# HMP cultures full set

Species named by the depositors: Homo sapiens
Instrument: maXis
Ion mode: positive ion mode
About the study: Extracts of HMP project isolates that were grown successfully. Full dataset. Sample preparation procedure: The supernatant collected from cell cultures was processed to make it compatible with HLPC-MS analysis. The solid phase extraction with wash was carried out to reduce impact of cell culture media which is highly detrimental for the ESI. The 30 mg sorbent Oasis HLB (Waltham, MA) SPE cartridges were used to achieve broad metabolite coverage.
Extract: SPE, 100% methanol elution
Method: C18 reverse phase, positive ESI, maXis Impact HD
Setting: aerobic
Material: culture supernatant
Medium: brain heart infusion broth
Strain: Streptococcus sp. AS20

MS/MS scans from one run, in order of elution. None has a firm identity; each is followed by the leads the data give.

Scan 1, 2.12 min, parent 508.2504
508.2536 = 100 C22H34N7O7+ precursor / 110.0697 = 26 C5H8N3+ / 86.0955 = 19 C5H12N+ / 227.1178 = 13 C14H15N2O+ / 120.0791 = 10 / 419.2043 = 9 C19H27N6O5+ loss of C3H7NO2 / 391.2068 = 8 C18H27N6O4+ loss of C4H7NO3 / 127.0889 = 6 / 263.1399 = 6 C14H19N2O3+ / 244.1223 = 6 / 81.0449 = 5 C4H5N2+ / 245.1502 = 5 / 93.0448 = 5 C5H5N2+ / 334.6811 = 5 / 506.2794 = 5 / 369.6927 = 5 / 455.2262 = 5 / 403.2414 = 4
-> C22H34N7O7+; most likely C22H33N7O7 as [M+H]+. No structure assigned. Class: Polypeptides. This scan alone may not settle the call.
Candidates for C22H33N7O7 [M+H]+, with the chance of each: CCC(C)C(NC(=O)CNC(=O)C1CCC(=O)N1)C(=O)NC(Cc1cnc[nH]1)C(=O)NC(C)C(=O)O (in silico), p=0.17 | something else, p=0.83

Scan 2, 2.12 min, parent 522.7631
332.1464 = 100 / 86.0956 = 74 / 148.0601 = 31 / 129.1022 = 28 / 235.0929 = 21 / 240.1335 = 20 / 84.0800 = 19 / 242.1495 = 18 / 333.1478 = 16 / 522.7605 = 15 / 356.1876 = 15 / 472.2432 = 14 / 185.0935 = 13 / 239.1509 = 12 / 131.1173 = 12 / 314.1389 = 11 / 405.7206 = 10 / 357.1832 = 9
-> Small ions: 86.0956 C5H12N+, 84.0800 C5H10N+. Commonly read as 86.0956 (leucine or isoleucine immonium), 84.0800 (lysine or pipecolate immonium), though other structures fit.

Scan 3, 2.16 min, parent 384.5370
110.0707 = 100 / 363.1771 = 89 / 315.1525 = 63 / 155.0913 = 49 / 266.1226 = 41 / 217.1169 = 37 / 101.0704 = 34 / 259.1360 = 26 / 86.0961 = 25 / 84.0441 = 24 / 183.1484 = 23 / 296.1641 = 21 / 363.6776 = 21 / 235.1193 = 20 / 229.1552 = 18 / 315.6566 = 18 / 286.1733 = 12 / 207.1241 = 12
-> Small ions: 101.0704 C4H9N2O+, 86.0961 C5H12N+, 84.0441 C4H6NO+. Commonly read as 86.0961 (leucine or isoleucine immonium), 84.0441 (glutamate or glutamine fragment), though other structures fit.

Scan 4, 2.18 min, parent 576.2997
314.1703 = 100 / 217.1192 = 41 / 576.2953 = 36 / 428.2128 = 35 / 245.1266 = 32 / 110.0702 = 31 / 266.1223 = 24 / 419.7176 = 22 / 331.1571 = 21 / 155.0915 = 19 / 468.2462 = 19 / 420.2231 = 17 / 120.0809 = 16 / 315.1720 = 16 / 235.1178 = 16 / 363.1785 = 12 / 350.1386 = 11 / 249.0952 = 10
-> Small ions: 120.0809 C8H10N+. Commonly read as 120.0809 (phenylalanine immonium), though other structures fit.

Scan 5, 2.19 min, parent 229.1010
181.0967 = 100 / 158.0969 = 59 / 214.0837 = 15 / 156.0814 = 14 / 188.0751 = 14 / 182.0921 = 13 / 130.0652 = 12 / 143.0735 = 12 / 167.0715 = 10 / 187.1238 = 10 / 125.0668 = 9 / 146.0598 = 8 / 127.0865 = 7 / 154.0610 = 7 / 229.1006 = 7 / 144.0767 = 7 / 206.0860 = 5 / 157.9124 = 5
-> Ion formula C10H17N2O2S+; adduct and structure open. This scan alone may not settle the call.

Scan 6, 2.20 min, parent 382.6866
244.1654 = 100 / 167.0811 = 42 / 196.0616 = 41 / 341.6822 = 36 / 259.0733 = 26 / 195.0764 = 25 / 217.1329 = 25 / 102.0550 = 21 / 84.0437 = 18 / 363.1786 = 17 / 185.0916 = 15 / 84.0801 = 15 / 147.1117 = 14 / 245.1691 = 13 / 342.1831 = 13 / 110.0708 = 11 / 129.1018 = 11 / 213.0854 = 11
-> Small ions: 147.1117 C6H15N2O2+, 102.0550 C4H8NO2+, 84.0801 C5H10N+, 84.0437 C4H6NO+. Commonly read as 84.0437 (glutamate or glutamine fragment), though other structures fit.

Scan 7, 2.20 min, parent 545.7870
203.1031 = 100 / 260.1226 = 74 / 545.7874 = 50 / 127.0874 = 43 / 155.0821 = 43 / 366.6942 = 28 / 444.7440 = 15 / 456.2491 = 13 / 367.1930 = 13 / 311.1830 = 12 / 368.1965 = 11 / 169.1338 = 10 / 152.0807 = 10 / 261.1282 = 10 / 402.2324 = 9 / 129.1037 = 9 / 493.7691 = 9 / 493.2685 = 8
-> Small ions: 169.1338 C9H17N2O+, 127.0874 C6H11N2O+.

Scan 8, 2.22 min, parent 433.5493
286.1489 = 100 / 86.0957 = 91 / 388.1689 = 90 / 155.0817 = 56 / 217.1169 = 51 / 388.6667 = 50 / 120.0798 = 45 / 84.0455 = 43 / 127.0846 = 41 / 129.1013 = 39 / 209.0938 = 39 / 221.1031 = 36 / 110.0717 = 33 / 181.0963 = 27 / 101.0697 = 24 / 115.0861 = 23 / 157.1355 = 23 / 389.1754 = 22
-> Small ions: 115.0861 C5H11N2O+, 101.0697 C4H9N2O+, 86.0957 C5H12N+. Commonly read as 86.0957 (leucine or isoleucine immonium), though other structures fit.

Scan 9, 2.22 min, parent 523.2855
523.2864 = 100 C24H39N6O7+ precursor / 155.0820 = 58 C7H11N2O2+ / 127.0853 = 57 C6H11N2O+ / 369.2159 = 28 C22H29N2O3+ loss of C2H10N4O4 / 217.1181 = 27 / 260.1267 = 25 C15H18NO3+ / 215.1373 = 23 C10H19N2O3+ / 309.1542 = 23 C14H21N4O4+ / 120.0803 = 15 C8H10N+ / 252.1366 = 12 C17H18NO+ / 116.0711 = 9 C5H10NO2+ / 86.0599 = 8 C4H8NO+ / 86.0928 = 8 / 466.2672 = 7 C22H36N5O6+ loss of C2H3NO / 128.0855 = 6 / 195.1129 = 6 C10H15N2O2+ / 143.0821 = 6 C6H11N2O2+ / 84.0437 = 6 C4H6NO+
-> C24H39N6O7+; most likely C24H38N6O7 as [M+H]+. No structure assigned. Class: Polypeptides.
Candidates for C24H38N6O7 [M+H]+, with the chance of each: CC(C)C(NC(=O)C1CCCN1C(=O)CNC(=O)C1CCCN1C(=O)C1CCCN1C(=O)CN)C(=O)O (in silico), p=0.14 | something else, p=0.86

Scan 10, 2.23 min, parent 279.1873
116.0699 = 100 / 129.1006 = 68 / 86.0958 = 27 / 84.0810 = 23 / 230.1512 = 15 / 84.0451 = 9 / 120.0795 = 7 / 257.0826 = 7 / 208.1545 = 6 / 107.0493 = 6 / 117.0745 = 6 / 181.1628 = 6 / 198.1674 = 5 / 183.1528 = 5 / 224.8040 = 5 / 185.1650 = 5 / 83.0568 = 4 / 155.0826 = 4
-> Tentative composition C19H23N2+. This scan alone may not settle the call. Some main peaks are unassigned, so the spectrum may be mixed.

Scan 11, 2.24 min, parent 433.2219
433.2195 = 100 C20H29N6O5+ precursor / 86.0963 = 19 C5H12N+ / 286.1503 = 16 C11H20N5O4+ loss of C9H9NO / 388.1695 = 12 / 129.1013 = 11 C6H13N2O+ / 217.1189 = 8 / 120.0798 = 7 C8H10N+ / 209.0914 = 7 C10H13N2O3+ / 110.0696 = 7 / 157.1354 = 6 / 181.0982 = 6 / 102.0553 = 4 C4H8NO2+ / 112.0867 = 4 C5H10N3+ / 115.0851 = 4 / 388.6711 = 4 / 155.0782 = 4 / 268.1410 = 4 / 226.1175 = 4 C10H16N3O3+
-> Tentative composition C20H29N6O5+.

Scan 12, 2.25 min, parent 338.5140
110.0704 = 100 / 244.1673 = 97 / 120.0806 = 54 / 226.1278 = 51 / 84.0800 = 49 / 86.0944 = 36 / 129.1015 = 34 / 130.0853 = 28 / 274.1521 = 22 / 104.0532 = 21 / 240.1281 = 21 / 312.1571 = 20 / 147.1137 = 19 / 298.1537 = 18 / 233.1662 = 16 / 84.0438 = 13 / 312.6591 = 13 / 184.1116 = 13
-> Small ions: 120.0806 C8H10N+, 84.0800 C5H10N+, 84.0438 C4H6NO+. Commonly read as 120.0806 (phenylalanine immonium), 84.0800 (lysine or pipecolate immonium), though other structures fit.

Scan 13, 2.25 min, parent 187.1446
86.0952 = 100 C5H12N+ loss of C4H7NO2 / 84.0804 = 64 C5H10N+ loss of C4H9NO2 / 129.1035 = 40 / 187.1422 = 30 C9H19N2O2+ precursor / 101.1065 = 17 C5H13N2+ loss of C4H6O2 / 147.1129 = 12 C6H15N2O2+ loss of C3H4 / 85.0836 = 8 / 180.1334 = 7 / 152.1109 = 6 / 84.1187 = 6 / 117.0691 = 5 / 179.1520 = 5 / 102.0901 = 5 C5H12NO+ loss of C4H7NO / 140.1076 = 5 C8H14NO+ loss of CH5NO / 111.0906 = 4 C6H11N2+ loss of C3H8O2
-> C9H19N2O2+; most likely C9H18N2O2 as [M+H]+. No structure assigned.

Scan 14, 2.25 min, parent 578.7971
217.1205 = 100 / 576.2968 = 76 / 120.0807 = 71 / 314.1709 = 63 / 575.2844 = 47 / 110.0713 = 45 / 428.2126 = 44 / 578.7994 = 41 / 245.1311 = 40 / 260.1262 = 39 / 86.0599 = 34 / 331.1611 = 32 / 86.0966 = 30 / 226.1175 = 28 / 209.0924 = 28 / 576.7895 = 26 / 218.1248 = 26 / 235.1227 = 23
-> Small ions: 120.0807 C8H10N+, 86.0966 C5H12N+, 86.0599 C4H8NO+. Commonly read as 120.0807 (phenylalanine immonium), 86.0966 (leucine or isoleucine immonium), though other structures fit.

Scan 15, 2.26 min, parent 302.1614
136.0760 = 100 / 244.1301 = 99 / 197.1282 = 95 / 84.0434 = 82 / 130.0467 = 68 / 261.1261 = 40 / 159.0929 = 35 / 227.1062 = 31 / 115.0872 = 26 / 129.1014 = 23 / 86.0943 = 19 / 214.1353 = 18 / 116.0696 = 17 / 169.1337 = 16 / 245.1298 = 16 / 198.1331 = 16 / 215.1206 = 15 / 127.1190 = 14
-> Small ions: 169.1337 C9H17N2O+, 136.0760 C8H10NO+, 116.0696 C5H10NO2+, 115.0872 C5H11N2O+. Commonly read as 136.0760 (tyrosine immonium), though other structures fit. Tentative formulas, best first: C15H20N5O2+, score 0.14.

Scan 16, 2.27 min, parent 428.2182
380.1720 = 100 C22H24N2O4+• / 110.0704 = 77 C5H8N3+ / 84.0802 = 75 C5H10N+ / 217.1200 = 45 / 380.6766 = 42 / 84.0436 = 41 C4H6NO+ / 86.0959 = 38 C5H12N+ / 235.1199 = 34 C13H17NO3+• / 129.1014 = 33 C6H13N2O+ / 314.1721 = 32 / 241.1109 = 32 C15H15NO2+• / 269.1065 = 30 / 391.1739 = 29 / 397.1634 = 28 / 183.1491 = 26 C10H19N2O+ / 86.0590 = 24 C4H8NO+ / 116.0702 = 24 C5H10NO2+ / 157.1386 = 24
-> Tentative composition C23H30N3O5+.

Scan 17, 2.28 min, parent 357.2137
86.0958 = 100 C5H12N+ / 129.1012 = 55 C6H13N2O+ / 226.1181 = 53 C10H16N3O3+ loss of C6H13NO2 / 148.0604 = 45 C5H10NO4+ / 84.0431 = 31 / 102.0540 = 30 C4H8NO2+ / 84.0812 = 28 C5H10N+ / 339.2052 = 27 / 115.0860 = 22 C5H11N2O+ / 130.0496 = 21 C5H8NO3+ / 261.1465 = 18 C14H19N3O2+• / 198.1228 = 16 C9H16N3O2+ loss of C7H13NO3 / 183.1482 = 14 C10H19N2O+ loss of C6H10N2O4 / 101.0706 = 10 C4H9N2O+ / 342.2544 = 9 / 213.1474 = 9 C12H21O3+ loss of C4H8N4O2 / 120.0848 = 8 / 189.1237 = 8 C8H17N2O3+ loss of C8H12N2O2
-> C16H29N4O5+; most likely C16H28N4O5 as [M+H]+. No structure assigned.

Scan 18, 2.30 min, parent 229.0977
229.0977 = 100 C13H13N2O2+ precursor / 183.0915 = 91 C12H11N2+ loss of CH2O2 / 184.0945 = 15 / 181.0979 = 14 / 86.0985 = 11 / 115.0548 = 9 C9H7+ loss of C4H6N2O2 / 84.0810 = 8 / 129.0975 = 8 / 141.0559 = 6 / 182.0819 = 6 / 142.0650 = 5 C10H8N+ loss of C3H5NO2 / 170.0887 = 5 / 120.0820 = 4 / 127.1227 = 4 / 186.9573 = 3 / 209.1009 = 3 / 163.9417 = 3 / 200.1929 = 3
-> [M+H]+ of C13H12N2O2; best candidate, uncertain: CC1=NC(C(=O)O)Cc2c1[nH]c1ccccc21. This scan alone may not settle the call.
Candidates for C13H12N2O2 [M+H]+, with the chance of each: CC1=NC(C(=O)O)Cc2c1[nH]c1ccccc21, p=0.67 | something else, p=0.33

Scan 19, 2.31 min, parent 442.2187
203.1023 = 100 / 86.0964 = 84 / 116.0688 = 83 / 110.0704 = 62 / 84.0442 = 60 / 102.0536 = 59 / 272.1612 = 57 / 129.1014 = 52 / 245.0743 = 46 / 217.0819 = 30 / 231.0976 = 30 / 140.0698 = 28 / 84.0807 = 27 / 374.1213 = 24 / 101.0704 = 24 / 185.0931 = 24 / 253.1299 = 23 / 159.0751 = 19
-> Small ions: 102.0536 C4H8NO2+, 101.0704 C4H9N2O+, 86.0964 C5H12N+, 84.0807 C5H10N+, 84.0442 C4H6NO+. Commonly read as 86.0964 (leucine or isoleucine immonium), 84.0807 (lysine or pipecolate immonium), 84.0442 (glutamate or glutamine fragment), though other structures fit.

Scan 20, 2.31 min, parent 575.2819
575.2830 = 100 C27H39N6O8+ precursor / 417.1995 = 60 / 245.1289 = 45 C14H17N2O2+ / 428.2125 = 43 C18H30N5O7+ loss of C9H9NO / 120.0802 = 39 C8H10N+ / 331.1588 = 38 / 217.1302 = 28 / 314.1702 = 24 C14H24N3O5+ / 226.1188 = 20 C10H16N3O3+ / 429.2174 = 19 / 171.0775 = 18 C10H9N3+• / 129.1019 = 13 C6H13N2O+ / 143.0808 = 13 C6H11N2O2+ / 86.0590 = 13 C4H8NO+ / 217.0834 = 12 C9H9N6O+ / 110.0708 = 12 C5H8N3+ / 216.0976 = 12 C8H14N3O4+ / 86.0949 = 10
-> Tentative composition C27H39N6O8+.
Candidates for C27H38N6O8 [M+H]+, with the chance of each: NC(=O)CCC(NC(=O)C1CCCN1C(=O)C1CCCN1C(=O)C(N)Cc1ccccc1)C(=O)NC(CO)C(=O)O, p=0.29 | something else, p=0.71

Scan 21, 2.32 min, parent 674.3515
244.1296 = 100 / 504.2455 = 67 / 505.2486 = 18 / 147.0758 = 18 C5H11N2O3+ / 674.3501 = 16 C32H48N7O9+ precursor / 233.1286 = 15 C13H17N2O2+ / 245.1333 = 13 / 261.1235 = 7 C14H17N2O3+ / 130.0493 = 6 C5H8NO3+ / 143.1172 = 5 C7H15N2O+ / 431.2281 = 5 / 136.0753 = 5 C8H10NO+ / 268.1669 = 5 / 227.1030 = 5 / 171.1130 = 4 / 407.1935 = 3 / 506.2518 = 3 / 403.2349 = 2
-> Tentatively CC(N)C(=O)NC(C(=O)N1CCCC1C(=O)NC(Cc1ccc(O)cc1)C(=O)N1CCCC1C(=O)NC(CCC(N)=O)C(=O)O)C(C)C or a related isomer (C32H47N7O9, [M+H]+).
Candidates for C32H47N7O9 [M+H]+, with the chance of each: CC(N)C(=O)NC(C(=O)N1CCCC1C(=O)NC(Cc1ccc(O)cc1)C(=O)N1CCCC1C(=O)NC(CCC(N)=O)C(=O)O)C(C)C, p=0.51 | something else, p=0.49

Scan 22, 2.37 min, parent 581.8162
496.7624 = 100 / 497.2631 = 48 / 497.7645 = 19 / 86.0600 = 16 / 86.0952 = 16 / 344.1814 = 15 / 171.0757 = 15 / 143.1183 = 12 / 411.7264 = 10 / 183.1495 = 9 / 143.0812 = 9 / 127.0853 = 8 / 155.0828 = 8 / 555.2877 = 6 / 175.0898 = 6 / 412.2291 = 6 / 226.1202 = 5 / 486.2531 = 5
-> Small ions: 143.1183 C7H15N2O+, 86.0952 C5H12N+, 86.0600 C4H8NO+. Commonly read as 86.0952 (leucine or isoleucine immonium), though other structures fit.

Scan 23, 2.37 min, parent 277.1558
136.0759 = 100 C8H10NO+ loss of C7H11NO2 / 86.0962 = 82 C5H12N+ loss of C10H9NO3 / 277.1528 = 66 C15H21N2O3+ precursor / 211.1428 = 59 C11H19N2O2+ loss of C4H2O / 130.0491 = 44 C5H8NO3+ loss of C10H13N / 244.1300 = 43 / 107.0488 = 39 C7H7O+ loss of C8H14N2O2 / 84.0448 = 34 C4H6NO+ loss of C11H15NO2 / 183.1491 = 33 / 169.1347 = 25 / 227.1015 = 22 / 147.0750 = 20 C5H11N2O3+ loss of C10H10 / 171.1161 = 16 C13H15+ loss of C2H6N2O3 / 119.0503 = 15 / 249.1604 = 15 C14H21N2O2+ loss of CO / 212.1490 = 13 / 197.1338 = 11 / 84.0803 = 9 C5H10N+ loss of C10H11NO3
-> Tentatively Cyclo(Tyr-Leu), CC(C)CC1NC(=O)C(Cc2ccc(O)cc2)NC1=O or a related isomer (C15H20N2O3, [M+H]+).
Candidates for C15H20N2O3 [M+H]+, with the chance of each: Cyclo(Tyr-Leu), CC(C)CC1NC(=O)C(Cc2ccc(O)cc2)NC1=O, p=0.43 | CCC(C)C1NC(=O)C(Cc2ccc(O)cc2)NC1=O, p=0.11 | something else, p=0.46

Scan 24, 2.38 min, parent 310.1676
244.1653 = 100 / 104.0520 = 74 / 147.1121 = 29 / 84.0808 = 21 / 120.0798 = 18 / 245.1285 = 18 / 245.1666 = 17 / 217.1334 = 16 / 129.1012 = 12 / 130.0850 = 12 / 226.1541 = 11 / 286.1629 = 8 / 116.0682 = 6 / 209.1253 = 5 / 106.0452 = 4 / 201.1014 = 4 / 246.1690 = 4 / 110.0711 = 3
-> Small ions: 84.0808 C5H10N+. Commonly read as 84.0808 (lysine or pipecolate immonium), though other structures fit. Tentative formulas, best first: C13H28NO5S+, score 0.10.

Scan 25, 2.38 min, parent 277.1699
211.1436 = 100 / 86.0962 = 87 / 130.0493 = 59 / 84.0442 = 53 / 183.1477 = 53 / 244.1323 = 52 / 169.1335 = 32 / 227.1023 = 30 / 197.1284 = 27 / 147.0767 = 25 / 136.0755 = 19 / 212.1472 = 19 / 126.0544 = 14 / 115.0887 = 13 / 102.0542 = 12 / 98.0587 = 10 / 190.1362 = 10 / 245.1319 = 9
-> Small ions: 102.0542 C4H8NO2+, 86.0962 C5H12N+, 84.0442 C4H6NO+. Commonly read as 86.0962 (leucine or isoleucine immonium), 84.0442 (glutamate or glutamine fragment), though other structures fit.
